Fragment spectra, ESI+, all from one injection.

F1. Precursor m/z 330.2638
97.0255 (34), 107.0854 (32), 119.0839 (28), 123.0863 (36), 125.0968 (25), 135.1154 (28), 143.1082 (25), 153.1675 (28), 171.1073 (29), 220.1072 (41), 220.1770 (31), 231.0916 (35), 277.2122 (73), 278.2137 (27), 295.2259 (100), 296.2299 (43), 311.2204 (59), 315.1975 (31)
The ion is C18H36NO4+. Much of the strong signal is not assigned to this ion. It comes off at 5.3 min.

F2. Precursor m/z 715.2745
137.0594 (19, C8H9O2+ from *Cc1ccc(O)c(OC)c1), 145.0268 (3), 177.0546 (100, C10H9O3+ feruloyl acylium), 178.0584 (20), 189.0892 (7, C12H13O2+), 203.1057 (9, C13H15O2+), 204.1063 (4), 205.0504 (3), 247.0588 (18, C13H11O5+), 248.0580 (3), 295.1317 (5, C19H19O3+), 327.1573 (17, C20H23O4+), 328.1585 (3), 335.2259 (2), 353.0988 (5, C20H17O6+), 401.2318 (2), 467.1721 (2), 521.2177 (4, C30H33O8+)
[M+H]+ of C40H42O12, probably COc1cc(C=CC(=O)OCC(Cc2ccc(O)c(OC)c2)C(COC(=O)C=Cc2ccc(O)c(OC)c2)Cc2ccc(O)c(OC)c2)ccc1O. Confidence 0.72. It comes off at 5.3 min.
Ranked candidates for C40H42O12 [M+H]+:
- COc1cc(C=CC(=O)OCC(Cc2ccc(O)c(OC)c2)C(COC(=O)C=Cc2ccc(O)c(OC)c2)Cc2ccc(O)c(OC)c2)ccc1O, p=72%
- COc1ccc(C=CC(=O)OCC(Cc2ccc(O)c(OC)c2)C(COC(=O)C=Cc2ccc(O)c(OC)c2)Cc2ccc(O)c(OC)c2)cc1O, p=4%
- something else, p=24%

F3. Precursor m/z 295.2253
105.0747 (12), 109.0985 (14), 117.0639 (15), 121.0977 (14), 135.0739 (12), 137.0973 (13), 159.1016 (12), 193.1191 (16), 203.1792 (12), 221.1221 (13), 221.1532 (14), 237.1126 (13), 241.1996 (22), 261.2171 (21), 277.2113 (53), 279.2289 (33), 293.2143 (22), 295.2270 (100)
Best ion formula, uncertain: C18H31O3+. It comes off at 5.3 min.

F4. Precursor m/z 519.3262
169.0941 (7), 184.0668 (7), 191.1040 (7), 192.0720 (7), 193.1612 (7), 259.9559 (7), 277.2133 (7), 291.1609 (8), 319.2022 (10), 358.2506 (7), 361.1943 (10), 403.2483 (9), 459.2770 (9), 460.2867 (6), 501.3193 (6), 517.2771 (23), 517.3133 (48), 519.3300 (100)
Best ion formula, uncertain: C26H49NO7P+. The selected precursor is its M+1 isotope peak. It comes off at 5.3 min.

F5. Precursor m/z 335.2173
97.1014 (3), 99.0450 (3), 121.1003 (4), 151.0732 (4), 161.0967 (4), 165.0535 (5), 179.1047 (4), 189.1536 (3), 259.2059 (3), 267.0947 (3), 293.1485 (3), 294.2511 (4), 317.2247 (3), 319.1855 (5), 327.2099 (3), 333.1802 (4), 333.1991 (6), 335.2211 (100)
Best ion formula, uncertain: C18H32NaO4+. This scan alone may not settle the call. It comes off at 5.3 min.

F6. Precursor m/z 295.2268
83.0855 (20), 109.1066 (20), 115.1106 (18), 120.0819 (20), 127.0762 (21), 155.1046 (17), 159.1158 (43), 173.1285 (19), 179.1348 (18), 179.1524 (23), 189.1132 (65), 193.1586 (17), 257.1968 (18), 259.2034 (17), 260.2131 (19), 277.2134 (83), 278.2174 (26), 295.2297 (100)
Low-mass fragments fit 127.0762 C7H11O2+, 83.0855 C6H11+. No formula scored well. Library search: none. It comes off at 5.3 min.

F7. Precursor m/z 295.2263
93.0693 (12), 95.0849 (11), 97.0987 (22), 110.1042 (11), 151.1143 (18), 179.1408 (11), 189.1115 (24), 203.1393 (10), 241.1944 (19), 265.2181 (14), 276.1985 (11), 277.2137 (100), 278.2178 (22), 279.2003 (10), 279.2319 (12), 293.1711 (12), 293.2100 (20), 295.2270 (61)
The ion is C18H31O3+. It comes off at 5.4 min.

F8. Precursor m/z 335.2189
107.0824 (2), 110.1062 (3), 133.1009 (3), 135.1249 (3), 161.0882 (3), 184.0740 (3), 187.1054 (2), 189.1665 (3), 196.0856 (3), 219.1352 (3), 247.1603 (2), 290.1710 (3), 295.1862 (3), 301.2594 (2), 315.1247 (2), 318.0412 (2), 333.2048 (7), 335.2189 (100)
Low-mass fragments fit 133.1009 C10H13+. No formula scored well. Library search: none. It comes off at 5.4 min.

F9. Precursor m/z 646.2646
149.0588 (100, C9H9O2+), 150.0623 (8), 315.1221 (83, C18H19O5+), 316.1260 (15), 332.1493 (21, C18H22NO5+), 333.1518 (5), 337.1057 (30, C20H17O5+)
[2M+NH4]+ of C18H18O5; best candidate, uncertain: Diethylene glycol dibenzoate, O=C(OCCOCCOC(=O)c1ccccc1)c1ccccc1. Another ion of the same compound would help confirm this. Confidence 0.58. It comes off at 5.4 min.

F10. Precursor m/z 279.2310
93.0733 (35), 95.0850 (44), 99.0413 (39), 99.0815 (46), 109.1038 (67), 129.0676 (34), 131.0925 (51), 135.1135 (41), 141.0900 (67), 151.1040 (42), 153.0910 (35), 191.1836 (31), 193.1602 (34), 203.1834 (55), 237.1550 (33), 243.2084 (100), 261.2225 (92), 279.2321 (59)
The ion is C18H31O2+. It comes off at 5.5 min.

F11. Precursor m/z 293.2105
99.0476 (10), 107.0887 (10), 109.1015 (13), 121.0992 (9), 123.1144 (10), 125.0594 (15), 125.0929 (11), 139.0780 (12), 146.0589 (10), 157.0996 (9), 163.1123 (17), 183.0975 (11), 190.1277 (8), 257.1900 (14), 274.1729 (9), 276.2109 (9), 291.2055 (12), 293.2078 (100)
Losses from the precursor: 2 H2O to 257.1900. Ranked ion formulas (unconfirmed): C18H29O3+ (score 0.64, explains 37%). Assuming C18H29O3+: peaks explained: 257.1900 C18H25O+, 163.1123 C11H15O+, 157.0996 C12H13+, 125.0594 C7H9O2+, 109.1015 C8H13+. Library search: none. It comes off at 5.5 min.

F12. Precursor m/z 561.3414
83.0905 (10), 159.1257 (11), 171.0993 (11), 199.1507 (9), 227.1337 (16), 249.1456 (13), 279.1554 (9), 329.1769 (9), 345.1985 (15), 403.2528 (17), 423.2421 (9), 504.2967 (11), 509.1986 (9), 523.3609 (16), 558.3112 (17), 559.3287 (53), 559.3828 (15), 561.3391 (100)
No formula scored well. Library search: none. It comes off at 5.5 min.

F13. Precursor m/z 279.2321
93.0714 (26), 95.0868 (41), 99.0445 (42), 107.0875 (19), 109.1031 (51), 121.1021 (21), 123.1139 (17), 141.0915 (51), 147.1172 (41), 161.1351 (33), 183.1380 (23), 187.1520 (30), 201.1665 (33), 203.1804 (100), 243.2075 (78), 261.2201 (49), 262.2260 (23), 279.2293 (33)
The ion is C18H31O2+. This scan alone may not settle the call. It comes off at 5.5 min.

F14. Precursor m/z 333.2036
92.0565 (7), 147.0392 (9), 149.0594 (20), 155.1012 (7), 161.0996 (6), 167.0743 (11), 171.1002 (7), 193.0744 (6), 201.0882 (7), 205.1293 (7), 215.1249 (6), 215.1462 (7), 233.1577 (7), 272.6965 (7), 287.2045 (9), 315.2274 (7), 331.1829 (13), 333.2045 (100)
Best ion formula, uncertain: C20H29O4+. This scan alone may not settle the call. It comes off at 5.5 min.

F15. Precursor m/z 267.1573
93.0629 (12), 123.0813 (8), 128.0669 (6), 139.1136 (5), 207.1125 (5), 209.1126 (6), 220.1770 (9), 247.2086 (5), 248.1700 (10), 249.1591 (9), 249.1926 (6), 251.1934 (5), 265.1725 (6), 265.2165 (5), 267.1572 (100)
Best ion formula, uncertain: C15H23O4+. This scan alone may not settle the call. It comes off at 5.5 min.

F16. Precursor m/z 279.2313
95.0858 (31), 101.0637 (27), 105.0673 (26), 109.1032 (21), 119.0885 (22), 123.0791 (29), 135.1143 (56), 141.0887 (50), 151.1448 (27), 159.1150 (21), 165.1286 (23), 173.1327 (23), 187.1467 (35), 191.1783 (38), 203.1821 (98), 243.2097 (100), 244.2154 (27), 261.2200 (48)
The ion is C18H31O2+. Much of the strong signal is not assigned to this ion. It comes off at 5.5 min.

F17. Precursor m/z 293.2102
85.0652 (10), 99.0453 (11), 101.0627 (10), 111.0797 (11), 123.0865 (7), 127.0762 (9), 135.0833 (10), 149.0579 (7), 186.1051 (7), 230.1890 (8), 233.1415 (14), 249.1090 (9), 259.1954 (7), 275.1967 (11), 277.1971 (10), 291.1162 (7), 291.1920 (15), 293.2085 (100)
The ion is C18H29O3+. This scan alone may not settle the call. It comes off at 5.5 min.

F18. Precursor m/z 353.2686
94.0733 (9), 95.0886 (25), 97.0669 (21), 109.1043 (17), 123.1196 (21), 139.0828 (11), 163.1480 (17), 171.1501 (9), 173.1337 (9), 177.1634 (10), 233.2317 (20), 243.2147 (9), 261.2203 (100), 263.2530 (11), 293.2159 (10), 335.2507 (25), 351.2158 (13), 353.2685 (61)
Tentatively the lipid MG 18:3 (C21H36O4, [M+H]+). It comes off at 5.5 min.

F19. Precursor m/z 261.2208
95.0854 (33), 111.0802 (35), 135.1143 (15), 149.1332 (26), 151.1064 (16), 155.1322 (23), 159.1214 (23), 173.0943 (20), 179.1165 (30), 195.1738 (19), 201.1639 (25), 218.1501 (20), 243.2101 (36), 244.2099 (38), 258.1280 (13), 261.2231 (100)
The ion is C18H29O+. May be an in-source fragment. It comes off at 5.6 min.

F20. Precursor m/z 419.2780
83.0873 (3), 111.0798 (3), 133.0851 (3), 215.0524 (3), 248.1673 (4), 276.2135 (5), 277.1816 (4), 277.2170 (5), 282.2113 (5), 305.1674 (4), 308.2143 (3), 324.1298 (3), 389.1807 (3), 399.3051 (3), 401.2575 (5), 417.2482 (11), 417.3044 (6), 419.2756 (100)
Best ion formula, uncertain: C25H39O5+. This scan alone may not settle the call. It comes off at 5.6 min.

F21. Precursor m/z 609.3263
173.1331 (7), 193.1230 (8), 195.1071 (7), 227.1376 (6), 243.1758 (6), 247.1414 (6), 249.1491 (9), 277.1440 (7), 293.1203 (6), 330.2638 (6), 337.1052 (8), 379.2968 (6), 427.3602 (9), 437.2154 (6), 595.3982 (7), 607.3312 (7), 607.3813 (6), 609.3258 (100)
Best ion formula, uncertain: C30H50NaO11+. Another ion of the same compound would help confirm this. It comes off at 5.6 min.

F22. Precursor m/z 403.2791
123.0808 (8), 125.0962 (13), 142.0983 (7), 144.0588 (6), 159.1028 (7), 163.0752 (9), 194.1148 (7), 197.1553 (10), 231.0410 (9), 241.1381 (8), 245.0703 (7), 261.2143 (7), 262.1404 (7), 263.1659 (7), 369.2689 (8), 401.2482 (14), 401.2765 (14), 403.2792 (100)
No formula scored well. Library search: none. It comes off at 5.6 min.

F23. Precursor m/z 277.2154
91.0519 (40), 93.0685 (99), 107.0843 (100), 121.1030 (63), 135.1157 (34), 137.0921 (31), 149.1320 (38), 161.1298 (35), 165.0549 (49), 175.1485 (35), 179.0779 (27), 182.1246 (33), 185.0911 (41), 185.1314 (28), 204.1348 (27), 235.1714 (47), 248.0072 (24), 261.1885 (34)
Low-mass fragments fit 149.1320 C11H17+. No formula scored well. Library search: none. It comes off at 5.6 min.

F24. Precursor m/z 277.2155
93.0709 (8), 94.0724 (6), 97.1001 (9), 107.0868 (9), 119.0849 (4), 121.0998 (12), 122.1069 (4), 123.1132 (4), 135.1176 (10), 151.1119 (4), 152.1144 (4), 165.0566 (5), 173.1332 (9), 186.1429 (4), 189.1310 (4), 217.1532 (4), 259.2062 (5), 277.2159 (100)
The ion is C18H29O2+. It comes off at 5.7 min.

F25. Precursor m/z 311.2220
99.0776 (5), 111.0764 (5), 113.0917 (5), 121.1032 (4), 123.1111 (5), 125.0969 (7, C8H13O+), 165.1199 (4), 175.1479 (4, C13H19+), 176.1210 (6), 201.0045 (5), 207.1361 (10, C13H19O2+), 225.1162 (5), 275.1985 (7, C18H27O2+ loss of 2 H2O), 293.2093 (100, C18H29O3+ loss of H2O), 294.2167 (22), 295.2232 (10), 309.1668 (5), 311.2260 (10)
Ion C18H31O4+, likely [M+H]+ of C18H30O4; structure open. Confidence 0.82. It comes off at 5.7 min.

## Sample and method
Instrument: maXis
Run details: run type: blank
Dataset: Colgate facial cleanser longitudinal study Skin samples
